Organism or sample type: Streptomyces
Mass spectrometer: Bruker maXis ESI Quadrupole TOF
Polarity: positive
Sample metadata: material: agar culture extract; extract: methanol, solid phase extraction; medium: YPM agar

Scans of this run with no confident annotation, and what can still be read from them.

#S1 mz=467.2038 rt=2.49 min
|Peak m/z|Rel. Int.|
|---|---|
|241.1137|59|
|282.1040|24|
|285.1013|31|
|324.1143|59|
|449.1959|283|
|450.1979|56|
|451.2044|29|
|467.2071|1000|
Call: Mass differences fit H2O to 449.1959. Candidate ion formulas, none certain: C22H31N2O9+ (100% of fragment height).

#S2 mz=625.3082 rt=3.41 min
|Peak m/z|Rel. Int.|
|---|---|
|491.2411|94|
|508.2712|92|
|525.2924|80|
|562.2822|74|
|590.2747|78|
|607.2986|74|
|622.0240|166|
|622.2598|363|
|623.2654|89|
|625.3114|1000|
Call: Mass differences fit H2O to 607.2986, H2O + NH3 to 590.2747.

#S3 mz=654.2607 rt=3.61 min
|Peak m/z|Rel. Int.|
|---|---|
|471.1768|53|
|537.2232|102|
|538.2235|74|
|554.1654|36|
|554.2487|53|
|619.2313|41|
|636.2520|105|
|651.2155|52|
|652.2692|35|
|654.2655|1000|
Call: Mass differences fit H2O to 636.2520, H2O + NH3 to 619.2313. Candidate ion formulas, none certain: C31H45NO12P+ (90% of fragment height); C36H41NNaO9+ (90% of fragment height). The first would be C31H44NO12P as [M+H]+. If C31H45NO12P+: main product ions: 636.2520 C31H43NO11P+, 619.2313 C31H40O11P+, 554.2487 C27H41NO9P+, 537.2232 C27H38O9P+.

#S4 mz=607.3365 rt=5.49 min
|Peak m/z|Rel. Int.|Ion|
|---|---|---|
|307.2068|65||
|507.3278|62||
|508.3259|62||
|563.3580|51|C26H48N6NaO6+ loss of CO2|
|604.2737|44||
|604.3210|44||
|605.3264|99||
|607.3407|1000|C27H48N6NaO8+ precursor|
Call: Likely formula C27H48N6O8 ([M+Na]+, ion C27H48N6NaO8+).
Candidates for C27H48N6O8 [M+Na]+, with the chance of each: dehydroxynocardamine, O=C1CCC(O)=NCCCCCN=C(O)CCC(O)=NCCCCCN(O)C(=O)CCC(O)=NCCCCCN1O 0.30; none of these 0.70

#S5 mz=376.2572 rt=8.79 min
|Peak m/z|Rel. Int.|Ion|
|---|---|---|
|208.1460|101|C11H18N3O+|
|209.1295|363|C11H17N2O2+|
|218.1299|166|C12H16N3O+|
|219.1130|111|C12H15N2O2+|
|275.1755|326|C16H23N2O2+ (*c1cc(NC(=O)C(C)(C)C)cc(NC(=O)C(C)(C)C)c1)|
|292.2018|456|C16H26N3O2+ (*Nc1cc(NC(=O)C(C)(C)C)cc(NC(=O)C(C)(C)C)c1)|
|293.1866|363|C16H25N2O3+ loss of C5H9N|
|302.1860|706|C17H24N3O2+ loss of C4H10O|
|303.1890|208||
|376.2589|1000|C21H34N3O3+ precursor|
Call: [M+H]+ of C21H33N3O3, probably CC(C)(C)C(=O)Nc1cc(NC(=O)C(C)(C)C)cc(NC(=O)C(C)(C)C)c1.
Candidates for C21H33N3O3 [M+H]+, with the chance of each: CC(C)(C)C(=O)Nc1cc(NC(=O)C(C)(C)C)cc(NC(=O)C(C)(C)C)c1 0.70; none of these 0.30

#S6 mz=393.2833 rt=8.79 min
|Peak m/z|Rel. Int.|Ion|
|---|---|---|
|149.0257|71||
|209.1292|85|C11H17N2O2+|
|275.1764|65|C16H23N2O2+|
|292.2021|125|C16H26N3O2+|
|293.1854|125|C16H25N2O3+|
|302.1863|257||
|303.1901|53||
|376.2589|1000|C21H34N3O3+ loss of NH3|
|377.2621|303||
|378.2650|47||
Call: [M+NH4]+ of C21H33N3O3; best candidate, uncertain: CC(C)(C)C(=O)Nc1cc(NC(=O)C(C)(C)C)cc(NC(=O)C(C)(C)C)c1.
Candidates for C21H33N3O3 [M+NH4]+, with the chance of each: CC(C)(C)C(=O)Nc1cc(NC(=O)C(C)(C)C)cc(NC(=O)C(C)(C)C)c1 0.67; N-[3,5-bis(2-methylbutanoylamino)phenyl]-2-methylbutanamide, CCC(C)C(=O)Nc1cc(NC(=O)C(C)CC)cc(NC(=O)C(C)CC)c1 0.05; none of these 0.28

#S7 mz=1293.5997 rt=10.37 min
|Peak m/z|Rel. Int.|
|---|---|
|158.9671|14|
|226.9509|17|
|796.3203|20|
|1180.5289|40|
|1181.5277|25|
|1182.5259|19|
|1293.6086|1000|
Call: Tentatively Actinomycin X0(beta), Cc1c2oc3c(C)ccc(C(=O)NC4C(=O)NC(C(C)C)C(=O)N5CCCC5C(=O)N(C)CC(=O)N(C)C(C(C)C)C(=O)OC4C)c3nc-2c(C(=O)NC2C(=O)NC(C(C)C)C(=O)N3CC(O)CC3C(=O)N(C)CC(=O)N(C)C(C(C)C)C(=O)OC2C)c(N)c1=O or a related isomer (C62H86N12O17, [M+Na]+). This scan alone may not settle the call.
Candidates for C62H86N12O17 [M+Na]+, with the chance of each: Actinomycin X0(beta), Cc1c2oc3c(C)ccc(C(=O)NC4C(=O)NC(C(C)C)C(=O)N5CCCC5C(=O)N(C)CC(=O)N(C)C(C(C)C)C(=O)OC4C)c3nc-2c(C(=O)NC2C(=O)NC(C(C)C)C(=O)N3CC(O)CC3C(=O)N(C)CC(=O)N(C)C(C(C)C)C(=O)OC2C)c(N)c1=O 0.26; Cc1c2oc3c(C)c(O)c(N)c(C(=O)NC4C(=O)NC(C(C)C)C(=O)N5CCCC5C(=O)N(C)CC(=O)N(C)C(C(C)C)C(=O)OC4C)c3nc-2c(C(=O)NC2C(=O)NC(C(C)C)C(=O)N3CCCC3C(=O)N(C)CC(=O)N(C)C(C(C)C)C(=O)OC2C)cc1=O 0.13; Cc1c2oc3c(C)ccc(C(=O)NC4C(=O)NC(C(C)C)C(=O)N5CC(O)CC5C(=O)N(C)CC(=O)N(C)C(C(C)C)C(=O)OC4C)c3nc-2c(C(=O)NC2C(=O)NC(C(C)C)C(=O)N3CCCC3C(=O)N(C)CC(=O)N(C)C(C(C)C)C(=O)OC2C)c(N)c1=O 0.07; none of these 0.54

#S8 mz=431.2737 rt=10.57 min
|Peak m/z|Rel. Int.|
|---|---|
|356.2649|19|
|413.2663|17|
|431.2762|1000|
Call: Ion formula probably C24H40NaO5+. This scan alone may not settle the call.

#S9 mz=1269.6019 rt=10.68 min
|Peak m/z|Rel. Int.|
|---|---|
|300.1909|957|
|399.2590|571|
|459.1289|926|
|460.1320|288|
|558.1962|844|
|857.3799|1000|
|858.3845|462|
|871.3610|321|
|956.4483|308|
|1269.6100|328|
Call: Tentatively actinomycin X2, Cc1c2oc3c(C)ccc(C(=O)NC4C(=O)NC(C(C)C)C(=O)N5CC(=O)CC5C(=O)N(C)CC(=O)N(C)C(C(C)C)C(=O)OC4C)c3nc-2c(C(=O)NC2C(=O)NC(C(C)C)C(=O)N3CCCC3C(=O)N(C)CC(=O)N(C)C(C(C)C)C(=O)OC2C)c(N)c1=O or a related isomer (C62H84N12O17, [M+H]+). Class: Peptidomimetics.
Candidates for C62H84N12O17 [M+H]+, with the chance of each: Actinomycin X2, Cc1c2oc3c(C)ccc(C(=O)NC4C(=O)NC(C(C)C)C(=O)N5CCCC5C(=O)N(C)CC(=O)N(C)C(C(C)C)C(=O)OC4C)c3nc-2c(C(=O)NC2C(=O)NC(C(C)C)C(=O)N3CC(=O)CC3C(=O)N(C)CC(=O)N(C)C(C(C)C)C(=O)OC2C)c(N)c1=O 0.23; RSP 01, Cc1c2oc3c(C)ccc(C(=O)NC4C(=O)NC(C(C)C)C(=O)N5CCCC5C(=O)N(C)CC(=O)N(C)C(C(C)C)C(=O)OC4C)c3nc-2c(C(=O)NC2C(=O)NC(C(C)C)C(=O)N3C(=O)CCC3C(=O)N(C)CC(=O)N(C)C(C(C)C)C(=O)OC2C)c(N)c1=O 0.04; none of these 0.73

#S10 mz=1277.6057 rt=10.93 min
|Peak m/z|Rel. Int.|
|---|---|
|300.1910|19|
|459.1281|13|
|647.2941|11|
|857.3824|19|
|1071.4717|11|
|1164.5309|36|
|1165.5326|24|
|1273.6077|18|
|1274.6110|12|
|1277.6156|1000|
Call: Likely Actinomycin D-CD, CCC(C)C1NC(=O)C(NC(=O)c2cccc3oc4c(C)c(=O)c(N)c(C(=O)NC5C(=O)NC(C(C)C)C(=O)N6CCCC6C(=O)N(C)CC(=O)N(C)C(C(C)C)C(=O)OC5C)c-4nc23)C(C)OC(=O)C(C(C)C)N(C)C(=O)CN(C)C(=O)C2CCCN2C1=O or a close isomer (C62H86N12O16, [M+Na]+).
